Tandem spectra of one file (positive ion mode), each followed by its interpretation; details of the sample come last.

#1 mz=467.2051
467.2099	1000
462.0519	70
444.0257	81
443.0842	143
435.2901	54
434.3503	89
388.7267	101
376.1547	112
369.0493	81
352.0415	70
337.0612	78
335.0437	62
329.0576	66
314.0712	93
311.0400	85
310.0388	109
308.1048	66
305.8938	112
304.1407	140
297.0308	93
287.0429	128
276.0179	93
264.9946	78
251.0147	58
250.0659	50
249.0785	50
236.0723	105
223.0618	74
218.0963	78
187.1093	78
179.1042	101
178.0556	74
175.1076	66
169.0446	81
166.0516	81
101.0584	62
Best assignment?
Composition C18H36NaO12+; not identified further. This ion alone may not settle the call. Observed at 1.5 min.

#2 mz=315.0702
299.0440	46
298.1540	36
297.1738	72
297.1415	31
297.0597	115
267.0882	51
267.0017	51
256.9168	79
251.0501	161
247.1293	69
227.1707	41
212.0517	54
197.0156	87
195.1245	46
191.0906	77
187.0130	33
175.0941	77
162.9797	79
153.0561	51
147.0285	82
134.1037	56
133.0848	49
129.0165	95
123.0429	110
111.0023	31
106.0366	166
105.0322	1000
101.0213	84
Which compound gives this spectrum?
[M+H]+ of C13H14O9; best candidate, uncertain: 2-benzoyloxy-3,4,5-trihydroxyhexanedioic acid, O=C(OC(C(=O)O)C(O)C(O)C(O)C(=O)O)c1ccccc1. This scan alone may not settle the call. Estimated probability 0.59. Observed at 1.5 min.
Assigned peaks: 105.0322: C7H5O+; 123.0429: C7H7O2+; 129.0165: C5H5O4+; 147.0285: C5H7O5+; 297.0597: C13H13O8+
Structure candidates for C13H14O9 [M+H]+, most likely first: 2-benzoyloxy-3,4,5-trihydroxyhexanedioic acid, O=C(OC(C(=O)O)C(O)C(O)C(O)C(=O)O)c1ccccc1 0.59; none of these 0.41

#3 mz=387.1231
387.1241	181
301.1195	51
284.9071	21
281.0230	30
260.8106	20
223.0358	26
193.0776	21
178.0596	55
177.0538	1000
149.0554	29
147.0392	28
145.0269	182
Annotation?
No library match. No formula scored well. Observed at 1.5 min.

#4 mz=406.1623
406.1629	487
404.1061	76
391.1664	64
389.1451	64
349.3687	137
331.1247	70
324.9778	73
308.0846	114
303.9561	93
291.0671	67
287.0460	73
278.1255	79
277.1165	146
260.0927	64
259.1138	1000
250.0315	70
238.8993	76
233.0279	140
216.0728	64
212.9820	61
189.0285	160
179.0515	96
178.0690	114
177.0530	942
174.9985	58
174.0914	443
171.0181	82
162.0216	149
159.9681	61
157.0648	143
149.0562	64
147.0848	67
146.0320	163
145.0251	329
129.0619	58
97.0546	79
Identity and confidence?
Ion formula probably C24H24NO5+. This scan alone may not settle the call. Observed at 1.6 min.

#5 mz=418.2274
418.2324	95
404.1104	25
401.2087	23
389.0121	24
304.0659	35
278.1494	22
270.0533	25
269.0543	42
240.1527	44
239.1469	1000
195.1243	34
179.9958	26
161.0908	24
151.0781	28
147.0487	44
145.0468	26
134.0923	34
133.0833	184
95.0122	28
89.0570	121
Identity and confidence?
Ion C16H36NO11+, likely [M+NH4]+ of C16H32O11; structure open. Likely class: Organooxygen compounds. This scan alone may not settle the call. Estimated probability 0.92. Observed at 1.3 min.
Assigned peaks: 239.1469: C10H23O6+
Structure candidates for C16H32O11 [M+NH4]+, most likely first: OCCOCCOCCOCCOCCOC1OC(CO)C(O)C(O)C1O (in silico) 0.18; none of these 0.82

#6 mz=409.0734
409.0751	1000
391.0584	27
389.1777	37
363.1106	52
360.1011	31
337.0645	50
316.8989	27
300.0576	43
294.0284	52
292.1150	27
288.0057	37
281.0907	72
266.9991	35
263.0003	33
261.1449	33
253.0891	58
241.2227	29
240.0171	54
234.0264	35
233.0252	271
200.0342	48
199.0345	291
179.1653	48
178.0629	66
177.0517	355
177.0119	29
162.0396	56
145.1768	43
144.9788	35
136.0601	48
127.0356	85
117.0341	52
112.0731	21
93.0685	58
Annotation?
Ion formula probably C16H18NaO11+. Estimated probability 0.59. Observed at 1.5 min.
Assigned peaks: 117.0341: C8H5O+; 127.0356: C4H8NaO3+; 177.0517: C8H10NaO3+; 199.0345: C10H8NaO3+; 233.0252: C6H10NaO8+; 266.9991: C7H7O11+; 391.0584: C16H16NaO10+; 409.0751: C16H18NaO11+ (precursor)
Structure candidates for C16H18O11 [M+Na]+, most likely first: O-Feruloylgalactaric acid, COc1cc(C=CC(=O)OC(C(=O)O)C(O)C(O)C(O)C(=O)O)ccc1O 0.20; none of these 0.80

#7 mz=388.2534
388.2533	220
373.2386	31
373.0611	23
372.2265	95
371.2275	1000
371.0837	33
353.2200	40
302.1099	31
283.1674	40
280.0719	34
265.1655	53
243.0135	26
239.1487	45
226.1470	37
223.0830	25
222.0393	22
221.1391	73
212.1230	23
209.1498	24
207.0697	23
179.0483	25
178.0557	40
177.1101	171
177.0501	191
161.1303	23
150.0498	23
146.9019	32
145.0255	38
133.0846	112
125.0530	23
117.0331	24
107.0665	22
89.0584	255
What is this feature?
Likely Octaethylene glycol, OCCOCCOCCOCCOCCOCCOCCOCCO (C16H34O9, [M+NH4]+). Likely class: Organooxygen compounds. This scan alone may not settle the call. Estimated probability 0.85. Observed at 1.8 min.
Assigned peaks: 89.0584: C4H9O2+ (piece *CCOCCO); 133.0846: C6H13O3+ (piece *CCOCCOCCO); 177.1101: C8H17O4+ (piece *CCOCCOCCOCCO); 239.1487: C10H23O6+ (piece *OCCOCCOCCOCCOCCO); 371.2275: C16H35O9+; 388.2533: C16H38NO9+ (precursor)
Structure candidates for C16H34O9 [M+NH4]+, most likely first: Octaethylene glycol, OCCOCCOCCOCCOCCOCCOCCOCCO 0.85; none of these 0.15

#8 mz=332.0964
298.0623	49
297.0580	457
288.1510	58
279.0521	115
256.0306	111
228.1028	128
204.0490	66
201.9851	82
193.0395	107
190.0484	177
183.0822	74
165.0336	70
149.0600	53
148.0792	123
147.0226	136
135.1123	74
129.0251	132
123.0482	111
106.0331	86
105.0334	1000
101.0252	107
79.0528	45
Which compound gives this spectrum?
Ion C13H18NO9+, likely [M+NH4]+ of C13H14O9; structure open. This scan alone may not settle the call. Estimated probability 0.93. Observed at 1.6 min.
Assigned peaks: 79.0528: C6H7+; 105.0334: C7H5O+; 149.0600: C9H9O2+; 190.0484: C10H8NO3+; 204.0490: C7H10NO6+; 297.0580: C13H13O8+
Structure candidates for C13H14O9 [M+NH4]+, most likely first: 2-benzoyloxy-3,4,5-trihydroxyhexanedioic acid, O=C(OC(C(=O)O)C(O)C(O)C(O)C(=O)O)c1ccccc1 0.45; O=C(OC(C(O)C(=O)O)C(O)C(O)C(=O)O)c1ccccc1 (in silico) 0.04; none of these 0.51

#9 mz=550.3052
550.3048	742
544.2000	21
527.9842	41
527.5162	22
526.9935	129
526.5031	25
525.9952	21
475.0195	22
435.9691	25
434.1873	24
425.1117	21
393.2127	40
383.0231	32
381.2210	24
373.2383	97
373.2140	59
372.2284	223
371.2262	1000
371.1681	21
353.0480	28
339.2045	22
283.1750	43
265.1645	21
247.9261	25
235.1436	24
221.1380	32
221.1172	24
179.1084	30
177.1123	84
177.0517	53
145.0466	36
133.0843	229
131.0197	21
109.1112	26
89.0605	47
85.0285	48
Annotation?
Ion formula probably C29H44NO9+. This spectrum alone may not be enough to confirm it. Estimated probability 0.56. Observed at 1.7 min.
Assigned peaks: 85.0285: C4H5O2+; 89.0605: C4H9O2+; 133.0843: C6H13O3+; 177.1123: C8H17O4+; 283.1750: C12H27O7+; 371.2262: C16H35O9+; 373.2140: C26H29O2+; 393.2127: C18H33O9+; 550.3048: C29H44NO9+ (precursor)

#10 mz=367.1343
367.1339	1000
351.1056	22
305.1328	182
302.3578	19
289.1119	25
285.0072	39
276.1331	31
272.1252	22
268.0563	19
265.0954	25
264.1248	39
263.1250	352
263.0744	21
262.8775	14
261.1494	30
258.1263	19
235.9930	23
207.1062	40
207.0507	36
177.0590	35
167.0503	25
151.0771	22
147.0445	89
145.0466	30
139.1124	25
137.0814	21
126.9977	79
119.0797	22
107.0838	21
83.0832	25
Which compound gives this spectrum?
Ion formula probably C16H24NaO8+. This scan alone may not settle the call. Estimated probability 0.73. Observed at 1.8 min.
Assigned peaks: 137.0814: C5H13O4+; 139.1124: C9H15O+; 145.0466: C4H10NaO4+; 147.0445: C9H7O2+; 207.0507: C7H11O7+; 305.1328: C15H22NaO5+; 351.1056: C15H20NaO8+; 367.1339: C16H24NaO8+ (precursor)

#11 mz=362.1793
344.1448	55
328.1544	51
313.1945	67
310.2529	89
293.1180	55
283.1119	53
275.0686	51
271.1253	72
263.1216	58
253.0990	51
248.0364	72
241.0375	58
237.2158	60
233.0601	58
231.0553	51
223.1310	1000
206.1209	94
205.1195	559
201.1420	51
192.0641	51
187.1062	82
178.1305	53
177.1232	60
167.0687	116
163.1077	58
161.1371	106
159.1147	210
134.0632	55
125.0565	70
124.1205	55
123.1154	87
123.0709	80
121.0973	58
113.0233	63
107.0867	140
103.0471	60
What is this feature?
Ion C16H28NO8+, likely [M+NH4]+ of C16H24O8; structure open. This scan alone may not settle the call. Estimated probability 0.81. Observed at 1.8 min.
Assigned peaks: 113.0233: C5H5O3+; 123.1154: C9H15+; 159.1147: C12H15+; 167.0687: C9H11O3+; 192.0641: C10H10NO3+; 223.1310: C13H19O3+

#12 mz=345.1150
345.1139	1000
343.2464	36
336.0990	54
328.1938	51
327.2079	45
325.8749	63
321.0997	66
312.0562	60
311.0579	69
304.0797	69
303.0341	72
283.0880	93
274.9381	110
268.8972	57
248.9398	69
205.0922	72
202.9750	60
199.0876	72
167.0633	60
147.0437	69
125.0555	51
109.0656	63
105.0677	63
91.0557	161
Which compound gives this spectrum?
Ion formula probably C13H22NaO9+. This ion alone may not settle the call. Observed at 1.8 min.

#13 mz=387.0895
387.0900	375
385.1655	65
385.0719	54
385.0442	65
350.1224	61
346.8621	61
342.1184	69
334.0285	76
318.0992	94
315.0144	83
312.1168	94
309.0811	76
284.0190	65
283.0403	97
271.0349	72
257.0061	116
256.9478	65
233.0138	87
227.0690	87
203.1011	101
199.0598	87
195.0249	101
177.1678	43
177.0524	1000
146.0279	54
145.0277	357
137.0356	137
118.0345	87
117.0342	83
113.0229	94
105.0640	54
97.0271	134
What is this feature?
Ion C16H19O11+, likely [M+H]+ of C16H18O11; structure open. This scan alone may not settle the call. Estimated probability 0.92. Observed at 1.3 min.
Assigned peaks: 97.0271: C5H5O2+; 113.0229: C5H5O3+; 117.0342: C8H5O+; 145.0277: C9H5O2+; 177.0524: C10H9O3+; 199.0598: C9H11O5+; 227.0690: C14H11O3+; 233.0138: C4H9O11+; 387.0900: C16H19O11+ (precursor)
Structure candidates for C16H18O11 [M+H]+, most likely first: O-Feruloylgalactaric acid, COc1cc(C=CC(=O)OC(C(=O)O)C(O)C(O)C(O)C(=O)O)ccc1O 0.26; none of these 0.74

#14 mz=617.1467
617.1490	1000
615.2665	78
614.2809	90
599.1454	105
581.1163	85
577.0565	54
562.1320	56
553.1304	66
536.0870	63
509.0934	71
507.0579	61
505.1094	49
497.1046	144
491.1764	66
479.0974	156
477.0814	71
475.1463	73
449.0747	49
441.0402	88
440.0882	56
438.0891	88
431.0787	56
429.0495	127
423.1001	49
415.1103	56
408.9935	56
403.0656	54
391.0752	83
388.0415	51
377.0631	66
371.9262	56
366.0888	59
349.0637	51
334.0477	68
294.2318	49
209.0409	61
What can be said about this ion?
Ion formula probably C27H30NaO15+. Estimated probability 0.86. Observed at 1.8 min.
Assigned peaks: 209.0409: C8H10NaO5+; 349.0637: C18H14NaO6+; 377.0631: C19H14NaO7+; 391.0752: C20H16NaO7+; 423.1001: C21H20NaO8+; 441.0402: C19H14NaO11+; 475.1463: C20H27O13+; 509.0934: C22H21O14+; 553.1304: C26H26NaO12+; 617.1490: C27H30NaO15+ (precursor)
Structure candidates for C27H30O15 [M+Na]+, most likely first: Vicenin 2, O=c1cc(-c2ccc(O)cc2)oc2c(C3OC(CO)C(O)C(O)C3O)c(O)c(C3OC(CO)C(O)C(O)C3O)c(O)c12 0.11; O=c1c(-c2ccc(O)cc2)coc2c(C3OC(CO)C(O)C(O)C3O)c(O)c(C3OC(CO)C(O)C(O)C3O)c(O)c12 0.10; O=c1c(C2OC(CO)C(O)C(O)C2O)c(-c2ccc(O)cc2)oc2cc(O)c(C3OC(CO)C(O)C(O)C3O)c(O)c12 0.04; none of these 0.75

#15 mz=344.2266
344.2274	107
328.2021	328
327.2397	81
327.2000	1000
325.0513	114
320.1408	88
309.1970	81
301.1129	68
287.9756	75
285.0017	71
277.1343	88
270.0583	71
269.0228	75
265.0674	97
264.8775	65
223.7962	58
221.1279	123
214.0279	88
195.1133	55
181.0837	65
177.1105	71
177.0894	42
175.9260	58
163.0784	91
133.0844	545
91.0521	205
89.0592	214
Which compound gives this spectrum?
Likely heptaethylene glycol, OCCOCCOCCOCCOCCOCCOCCO (C14H30O8, [M+NH4]+). Likely class: Organooxygen compounds. This scan alone may not settle the call. Estimated probability 0.89. Observed at 1.6 min.
Assigned peaks: 89.0592: C4H9O2+ (piece *CCOCCO); 133.0844: C6H13O3+ (piece *CCOCCOCCO); 177.0894: C11H13O2+; 177.1105: C8H17O4+ (piece *CCOCCOCCOCCO); 181.0837: C10H13O3+; 327.2000: C14H31O8+; 344.2274: C14H34NO8+ (precursor)
Structure candidates for C14H30O8 [M+NH4]+, most likely first: heptaethylene glycol, OCCOCCOCCOCCOCCOCCOCCO 0.89; none of these 0.11

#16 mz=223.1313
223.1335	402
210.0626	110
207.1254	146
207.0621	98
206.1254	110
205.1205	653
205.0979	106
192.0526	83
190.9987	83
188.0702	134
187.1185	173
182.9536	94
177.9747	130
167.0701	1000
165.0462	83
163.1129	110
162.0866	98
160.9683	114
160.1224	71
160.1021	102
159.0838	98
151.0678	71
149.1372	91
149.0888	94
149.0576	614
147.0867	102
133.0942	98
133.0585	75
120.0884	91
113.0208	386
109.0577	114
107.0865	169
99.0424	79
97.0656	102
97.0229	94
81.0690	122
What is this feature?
Composition C13H19O3+; not identified further. This scan alone may not settle the call. Estimated probability 0.96. Observed at 1.9 min.
Assigned peaks: 81.0690: C6H9+; 97.0656: C6H9O+; 99.0424: C5H7O2+; 107.0865: C8H11+; 149.0576: C9H9O2+; 167.0701: C9H11O3+; 205.1205: C13H17O2+; 223.1335: C13H19O3+ (precursor)

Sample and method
Sample origin: Citrus sinensis
MS platform: maXis 4G
This injection: extract: ethanol (100%); material: leaf
Study: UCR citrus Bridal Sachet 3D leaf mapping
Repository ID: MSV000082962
